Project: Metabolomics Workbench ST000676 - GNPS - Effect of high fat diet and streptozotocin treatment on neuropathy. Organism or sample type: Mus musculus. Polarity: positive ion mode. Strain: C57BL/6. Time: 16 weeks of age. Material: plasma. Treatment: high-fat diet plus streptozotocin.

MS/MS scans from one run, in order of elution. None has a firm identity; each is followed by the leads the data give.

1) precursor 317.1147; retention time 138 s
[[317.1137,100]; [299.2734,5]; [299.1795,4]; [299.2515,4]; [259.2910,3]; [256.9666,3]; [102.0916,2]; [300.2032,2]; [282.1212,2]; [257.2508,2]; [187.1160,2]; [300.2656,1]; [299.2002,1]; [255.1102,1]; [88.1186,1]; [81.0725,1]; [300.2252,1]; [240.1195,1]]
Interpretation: Ion formula probably C19H18NaO3+. This ion alone may not settle the call.

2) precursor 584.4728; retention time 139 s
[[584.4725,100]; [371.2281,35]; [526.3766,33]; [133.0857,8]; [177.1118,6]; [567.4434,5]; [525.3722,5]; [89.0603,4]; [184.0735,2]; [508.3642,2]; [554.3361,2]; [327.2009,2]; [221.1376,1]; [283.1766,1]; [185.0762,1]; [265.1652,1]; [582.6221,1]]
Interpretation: [M+NH4]+ of C30H62O9; a weak lead is CCCCCCCCCCCCCCOCCOCCOCCOCCOCCOCCOCCOCCO or something close to it. Estimated probability 0.51.
Assigned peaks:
584.4725 C30H66NO9+ (precursor)
567.4434 C30H63O9+
371.2281 C16H35O9+
327.2009 C14H31O8+
221.1376 C10H21O5+
177.1118 C8H17O4+
133.0857 C6H13O3+
89.0603 C4H9O2+
Candidates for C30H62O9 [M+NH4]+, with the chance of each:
39% CCCCCCCCCCCCCCOCCOCCOCCOCCOCCOCCOCCOCCO
5% CCCCCCCCCCCCC(C)OCCOCCOCCOCCOCCOCCOCCOCCO (in silico)
56% none of these

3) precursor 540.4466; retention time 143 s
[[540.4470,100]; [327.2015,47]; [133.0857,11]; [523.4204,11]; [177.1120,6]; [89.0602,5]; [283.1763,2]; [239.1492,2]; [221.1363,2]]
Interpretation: Likely formula C28H58O8 ([M+NH4]+, ion C28H62NO8+). Estimated probability 0.87.
Assigned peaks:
540.4470 C28H62NO8+ (precursor)
523.4204 C28H59O8+
327.2015 C14H31O8+
Candidates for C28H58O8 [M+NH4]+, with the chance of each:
26% CCCCCCCCCCCCCCOCCOCCOCCOCCOCCOCCOCCO
6% CCCCCCCCCCCCC(C)OCCOCCOCCOCCOCCOCCOCCO (in silico)
68% none of these

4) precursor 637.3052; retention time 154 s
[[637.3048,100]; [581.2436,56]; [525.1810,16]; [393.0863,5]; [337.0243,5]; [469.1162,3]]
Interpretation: Ion formula probably C33H51O8P2+. This ion alone may not settle the call. Estimated probability 0.76.
Assigned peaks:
637.3048 C33H51O8P2+ (precursor)
581.2436 C29H43O8P2+
525.1810 C25H35O8P2+
469.1162 C21H27O8P2+
393.0863 C15H23O8P2+

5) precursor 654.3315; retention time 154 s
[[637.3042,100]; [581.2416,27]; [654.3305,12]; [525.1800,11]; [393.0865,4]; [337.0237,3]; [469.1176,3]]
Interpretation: [M+NH4]+ of C33H50O8P2; best candidate, uncertain: CC(C)(C)c1ccc(OP2(=O)OCC3(CO2)COP(=O)(Oc2ccc(C(C)(C)C)cc2C(C)(C)C)OC3)c(C(C)(C)C)c1. Estimated probability 0.63.
Assigned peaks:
654.3305 C33H54NO8P2+ (precursor)
637.3042 C33H51O8P2+
581.2416 C29H43O8P2+
525.1800 C25H35O8P2+
393.0865 C15H23O8P2+
Candidates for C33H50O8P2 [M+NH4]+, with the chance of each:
63% CC(C)(C)c1ccc(OP2(=O)OCC3(CO2)COP(=O)(Oc2ccc(C(C)(C)C)cc2C(C)(C)C)OC3)c(C(C)(C)C)c1
37% none of these

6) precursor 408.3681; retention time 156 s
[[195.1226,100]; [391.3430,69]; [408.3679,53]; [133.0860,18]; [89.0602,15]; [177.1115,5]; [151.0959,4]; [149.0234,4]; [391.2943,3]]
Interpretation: [M+NH4]+ of C22H46O5; a weak lead is 2-[2-[2-(2-tetradecoxyethoxy)ethoxy]ethoxy]ethanol, CCCCCCCCCCCCCCOCCOCCOCCOCCO or something close to it. Estimated probability 0.51.
Assigned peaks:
408.3679 C22H50NO5+ (precursor)
391.3430 C22H47O5+
195.1226 C8H19O5+
Candidates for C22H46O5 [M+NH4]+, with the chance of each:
51% 2-[2-[2-(2-tetradecoxyethoxy)ethoxy]ethoxy]ethanol, CCCCCCCCCCCCCCOCCOCCOCCOCCO
49% none of these

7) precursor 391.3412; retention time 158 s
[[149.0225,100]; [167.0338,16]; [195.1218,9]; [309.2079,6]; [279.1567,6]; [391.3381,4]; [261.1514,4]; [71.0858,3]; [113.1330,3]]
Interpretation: Ion formula C22H47O5+; adduct and structure open. This ion alone may not settle the call.

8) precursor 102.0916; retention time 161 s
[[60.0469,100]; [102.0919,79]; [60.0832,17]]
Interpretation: Ion formula probably C5H12NO+.

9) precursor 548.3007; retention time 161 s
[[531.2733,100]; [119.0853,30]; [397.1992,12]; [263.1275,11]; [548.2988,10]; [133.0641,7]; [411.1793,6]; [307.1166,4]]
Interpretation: Likely formula C33H38O6 ([M+NH4]+, ion C33H42NO6+). Estimated probability 0.90.
Assigned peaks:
548.2988 C33H42NO6+ (precursor)
531.2733 C33H39O6+
411.1793 C24H27O6+
397.1992 C24H29O5+
263.1275 C15H19O4+
133.0641 C9H9O+
119.0853 C9H11+

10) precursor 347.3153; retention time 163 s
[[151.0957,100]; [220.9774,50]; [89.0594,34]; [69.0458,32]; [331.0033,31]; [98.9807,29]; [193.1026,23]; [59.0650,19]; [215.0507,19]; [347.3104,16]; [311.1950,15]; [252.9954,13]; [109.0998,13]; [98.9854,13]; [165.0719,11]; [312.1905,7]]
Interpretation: Ion formula C20H43O4+; adduct and structure open. This scan alone may not settle the call.

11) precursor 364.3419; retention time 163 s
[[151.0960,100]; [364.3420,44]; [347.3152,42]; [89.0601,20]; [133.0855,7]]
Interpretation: Likely 2-[2-(2-tetradecoxyethoxy)ethoxy]ethanol, CCCCCCCCCCCCCCOCCOCCOCCO or a close isomer (C20H42O4, [M+NH4]+). Likely class: Organooxygen compounds. Estimated probability 0.72.
Assigned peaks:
364.3420 C20H46NO4+ (precursor)
347.3152 C20H43O4+
151.0960 C6H15O4+
Candidates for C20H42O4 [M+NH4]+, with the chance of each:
72% 2-[2-(2-tetradecoxyethoxy)ethoxy]ethanol, CCCCCCCCCCCCCCOCCOCCOCCO
28% none of these

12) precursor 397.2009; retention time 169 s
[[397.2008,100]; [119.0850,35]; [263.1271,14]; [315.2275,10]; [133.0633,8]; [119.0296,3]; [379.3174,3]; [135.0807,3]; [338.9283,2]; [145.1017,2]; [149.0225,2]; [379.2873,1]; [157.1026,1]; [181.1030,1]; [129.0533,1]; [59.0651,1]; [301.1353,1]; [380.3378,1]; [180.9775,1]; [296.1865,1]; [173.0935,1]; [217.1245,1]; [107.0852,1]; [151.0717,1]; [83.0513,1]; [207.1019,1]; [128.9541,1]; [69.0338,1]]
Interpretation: Ion formula probably C24H29O5+. The call may need more than this one scan. Estimated probability 0.54.
Assigned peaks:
397.2008 C24H29O5+ (precursor)
263.1271 C15H19O4+
149.0225 C8H5O3+
145.1017 C11H13+
135.0807 C9H11O+
119.0850 C9H11+

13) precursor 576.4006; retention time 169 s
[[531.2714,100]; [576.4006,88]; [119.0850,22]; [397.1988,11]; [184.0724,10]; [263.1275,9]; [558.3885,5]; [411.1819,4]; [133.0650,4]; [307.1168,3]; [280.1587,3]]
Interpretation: Ion formula probably C30H59NO7P+.

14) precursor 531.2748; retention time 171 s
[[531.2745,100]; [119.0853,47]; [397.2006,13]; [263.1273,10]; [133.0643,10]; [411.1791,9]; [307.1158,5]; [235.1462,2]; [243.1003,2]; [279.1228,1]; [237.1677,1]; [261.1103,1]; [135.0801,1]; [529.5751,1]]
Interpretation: Ion formula probably C33H39O6+. This ion alone may not settle the call. Estimated probability 0.64.
Assigned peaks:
531.2745 C33H39O6+ (precursor)
411.1791 C24H27O6+
397.2006 C24H29O5+
307.1158 C16H19O6+
263.1273 C15H19O4+
235.1462 C18H19+
133.0643 C9H9O+
119.0853 C9H11+

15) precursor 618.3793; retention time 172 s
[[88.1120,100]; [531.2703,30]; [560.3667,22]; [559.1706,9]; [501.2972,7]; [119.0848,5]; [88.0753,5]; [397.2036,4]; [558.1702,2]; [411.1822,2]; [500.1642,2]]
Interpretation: By mass alone: 119.0848 C9H11+, 88.1120 C5H14N+.

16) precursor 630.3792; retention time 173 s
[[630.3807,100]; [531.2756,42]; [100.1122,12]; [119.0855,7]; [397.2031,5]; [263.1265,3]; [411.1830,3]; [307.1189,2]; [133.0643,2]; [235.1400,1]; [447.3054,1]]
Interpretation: By mass alone: 119.0855 C9H11+, 100.1122 C6H14N+.

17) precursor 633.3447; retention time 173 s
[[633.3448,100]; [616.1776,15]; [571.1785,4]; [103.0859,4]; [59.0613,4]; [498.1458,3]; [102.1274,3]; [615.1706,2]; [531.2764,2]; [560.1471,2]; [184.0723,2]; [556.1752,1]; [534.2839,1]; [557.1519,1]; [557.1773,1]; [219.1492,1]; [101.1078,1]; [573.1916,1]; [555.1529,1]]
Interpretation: By mass alone: 103.0859 C4H11N2O+, 102.1274 C6H16N+, 59.0613 C2H7N2+.

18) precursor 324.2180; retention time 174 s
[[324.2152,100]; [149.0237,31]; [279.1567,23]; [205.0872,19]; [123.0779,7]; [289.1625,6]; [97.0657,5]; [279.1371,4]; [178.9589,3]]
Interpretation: Ion formula probably C18H30NO4+. This scan alone may not settle the call. Estimated probability 0.89.
Assigned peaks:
324.2152 C18H30NO4+ (precursor)
279.1567 C16H23O4+
149.0237 C8H5O3+
97.0657 C6H9O+

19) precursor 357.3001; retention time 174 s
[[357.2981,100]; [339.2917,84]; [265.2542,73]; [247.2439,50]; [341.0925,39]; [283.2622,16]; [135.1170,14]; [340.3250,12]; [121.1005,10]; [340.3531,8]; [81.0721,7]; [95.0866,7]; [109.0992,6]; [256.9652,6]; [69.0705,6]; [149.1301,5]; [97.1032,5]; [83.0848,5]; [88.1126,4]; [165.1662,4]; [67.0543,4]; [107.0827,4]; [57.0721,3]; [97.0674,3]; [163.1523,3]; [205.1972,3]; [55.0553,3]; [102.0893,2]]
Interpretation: Ion formula C21H41O4+; adduct and structure open. This scan alone may not settle the call.
